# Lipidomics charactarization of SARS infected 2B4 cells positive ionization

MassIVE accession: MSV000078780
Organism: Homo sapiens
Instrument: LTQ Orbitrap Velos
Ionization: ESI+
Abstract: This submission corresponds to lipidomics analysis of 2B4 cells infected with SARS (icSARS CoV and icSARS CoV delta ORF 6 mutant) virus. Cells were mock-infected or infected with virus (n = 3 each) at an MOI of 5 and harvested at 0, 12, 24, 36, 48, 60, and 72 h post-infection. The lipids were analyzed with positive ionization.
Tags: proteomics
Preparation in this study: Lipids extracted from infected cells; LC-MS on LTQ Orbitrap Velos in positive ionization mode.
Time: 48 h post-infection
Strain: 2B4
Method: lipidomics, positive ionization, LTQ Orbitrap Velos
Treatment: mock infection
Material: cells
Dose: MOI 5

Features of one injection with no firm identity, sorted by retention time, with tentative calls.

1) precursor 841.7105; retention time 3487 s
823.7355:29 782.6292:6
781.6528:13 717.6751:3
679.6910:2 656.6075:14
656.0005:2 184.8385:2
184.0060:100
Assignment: A weak lead: SM 44:2;O2, C49H97N2O6P, [M+H]+. This scan alone may not settle the call.
Peaks:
  656.6075 C40H83NO3P+
  781.6528 C46H90N2O5P+ (C3H8O lost)

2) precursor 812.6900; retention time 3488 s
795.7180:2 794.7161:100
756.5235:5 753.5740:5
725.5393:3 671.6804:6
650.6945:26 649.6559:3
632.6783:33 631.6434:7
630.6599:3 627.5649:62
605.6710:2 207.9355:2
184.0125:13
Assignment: Best ion formula, uncertain: C48H94NO8+.

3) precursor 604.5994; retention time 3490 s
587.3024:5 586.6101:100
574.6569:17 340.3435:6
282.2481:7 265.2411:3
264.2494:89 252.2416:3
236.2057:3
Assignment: Best ion formula, uncertain: C40H78NO2+. This scan alone may not settle the call. Some main peaks are unassigned, so the spectrum may be mixed.

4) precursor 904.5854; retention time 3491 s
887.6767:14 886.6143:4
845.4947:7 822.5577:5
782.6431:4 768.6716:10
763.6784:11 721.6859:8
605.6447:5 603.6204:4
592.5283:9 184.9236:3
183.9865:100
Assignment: Best ion formula, uncertain: C47H87NO13P+. This scan alone may not settle the call.
Peaks:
  592.5283 C37H70NO4+

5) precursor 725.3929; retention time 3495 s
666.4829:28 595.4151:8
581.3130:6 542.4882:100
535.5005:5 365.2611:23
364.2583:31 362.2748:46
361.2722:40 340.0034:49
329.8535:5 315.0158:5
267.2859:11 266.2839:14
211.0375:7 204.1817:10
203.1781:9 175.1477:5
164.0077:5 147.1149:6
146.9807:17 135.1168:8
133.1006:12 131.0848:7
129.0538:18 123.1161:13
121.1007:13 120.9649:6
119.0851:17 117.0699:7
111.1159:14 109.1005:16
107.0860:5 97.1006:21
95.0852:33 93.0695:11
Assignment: Fragments with one fitting formula: 135.1168 C10H15+, 133.1006 C10H13+, 131.0848 C10H11+, 129.0538 C6H9O3+, 123.1161 C9H15+, 121.1007 C9H13+, 119.0851 C9H11+, 117.0699 C9H9+, 111.1159 C8H15+, 109.1005 C8H13+, 97.1006 C7H13+, 95.0852 C7H11+, 93.0695 C7H9+.

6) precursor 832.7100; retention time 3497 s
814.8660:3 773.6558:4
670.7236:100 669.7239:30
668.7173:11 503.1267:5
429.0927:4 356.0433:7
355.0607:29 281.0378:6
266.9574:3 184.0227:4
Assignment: Best ion formula, uncertain: C48H96NO9+. The selected precursor is its M+2 isotope peak.

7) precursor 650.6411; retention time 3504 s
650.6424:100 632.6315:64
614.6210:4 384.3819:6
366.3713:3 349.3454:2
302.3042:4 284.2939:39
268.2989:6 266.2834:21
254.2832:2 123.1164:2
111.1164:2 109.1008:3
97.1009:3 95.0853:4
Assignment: A weak lead: Cer 42:1;O2, C42H83NO3, [M+H]+.
Peaks:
  95.0853 C7H11+
  97.1009 C7H13+
  109.1008 C8H13+
  266.2834 C18H36N+
  268.2989 C18H38N+
  284.2939 C18H38NO+
  302.3042 C18H40NO2+
  366.3713 C24H48NO+
  384.3819 C24H50NO2+
  614.6210 C42H80NO+ (2 H2O lost)
  632.6315 C42H82NO2+ (H2O lost)
  650.6424 C42H84NO3+ (precursor)

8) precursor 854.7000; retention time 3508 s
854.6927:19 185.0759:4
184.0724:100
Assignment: Ion C50H97NO7P+, likely [M+H]+ of C50H96NO7P; structure open.
Peaks:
  184.0724 C5H15NO4P+
  854.6927 C50H97NO7P+ (precursor)

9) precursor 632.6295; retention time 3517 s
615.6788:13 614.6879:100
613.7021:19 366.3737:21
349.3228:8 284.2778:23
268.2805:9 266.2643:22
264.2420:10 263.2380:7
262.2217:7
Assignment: Best ion formula, uncertain: C42H82NO2+. This scan alone may not settle the call.

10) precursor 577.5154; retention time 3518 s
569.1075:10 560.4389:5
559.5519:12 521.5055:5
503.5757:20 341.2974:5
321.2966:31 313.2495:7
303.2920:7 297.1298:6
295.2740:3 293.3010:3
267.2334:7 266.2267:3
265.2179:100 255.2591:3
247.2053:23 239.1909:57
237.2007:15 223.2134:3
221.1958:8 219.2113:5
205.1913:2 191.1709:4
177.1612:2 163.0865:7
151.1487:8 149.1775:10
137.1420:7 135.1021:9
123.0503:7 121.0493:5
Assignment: Best ion formula, uncertain: C37H69O4+.

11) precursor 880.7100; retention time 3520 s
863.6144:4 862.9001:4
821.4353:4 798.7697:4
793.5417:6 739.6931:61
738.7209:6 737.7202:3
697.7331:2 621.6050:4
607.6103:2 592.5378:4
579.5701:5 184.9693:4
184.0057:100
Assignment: Best ion formula, uncertain: C52H99NO7P+. This scan alone may not settle the call.
Peaks:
  579.5701 C38H75O3+
  739.6931 C50H91O3+

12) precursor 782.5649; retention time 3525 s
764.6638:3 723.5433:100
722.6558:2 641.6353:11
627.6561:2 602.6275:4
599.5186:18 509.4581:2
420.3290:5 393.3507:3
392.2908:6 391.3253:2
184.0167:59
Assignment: Best ion formula, uncertain: C42H82NNaO8P+. This scan alone may not settle the call. Some main peaks are unassigned, so the spectrum may be mixed.

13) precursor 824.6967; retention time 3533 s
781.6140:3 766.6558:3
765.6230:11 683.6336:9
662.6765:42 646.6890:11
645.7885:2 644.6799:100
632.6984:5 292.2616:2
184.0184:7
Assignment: Likely the lipid HexCer 43:2;O2 (C49H93NO8, [M+H]+). This scan alone may not settle the call.
Peaks:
  662.6765 C44H88NO2+
  765.6230 C46H85O8+ (C3H9N lost)

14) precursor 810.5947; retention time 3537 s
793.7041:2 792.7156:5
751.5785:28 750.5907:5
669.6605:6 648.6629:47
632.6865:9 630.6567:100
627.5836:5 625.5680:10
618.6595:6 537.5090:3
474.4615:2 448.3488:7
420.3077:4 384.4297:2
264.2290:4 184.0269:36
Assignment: Best ion formula, uncertain: C46H85NO8P+. This scan alone may not settle the call.

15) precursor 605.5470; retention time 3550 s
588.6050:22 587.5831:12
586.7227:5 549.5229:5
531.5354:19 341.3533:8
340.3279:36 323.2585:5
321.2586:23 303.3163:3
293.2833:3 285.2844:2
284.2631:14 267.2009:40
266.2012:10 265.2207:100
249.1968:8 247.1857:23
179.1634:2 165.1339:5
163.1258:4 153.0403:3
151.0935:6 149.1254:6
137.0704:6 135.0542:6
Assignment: Best ion formula, uncertain: C39H73O4+.

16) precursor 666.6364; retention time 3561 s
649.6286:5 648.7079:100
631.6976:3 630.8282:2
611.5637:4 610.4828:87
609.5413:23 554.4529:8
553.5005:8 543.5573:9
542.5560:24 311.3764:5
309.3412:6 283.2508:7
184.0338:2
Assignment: Best ion formula, uncertain: C42H84NO4+. Some main peaks are unassigned, so the spectrum may be mixed.
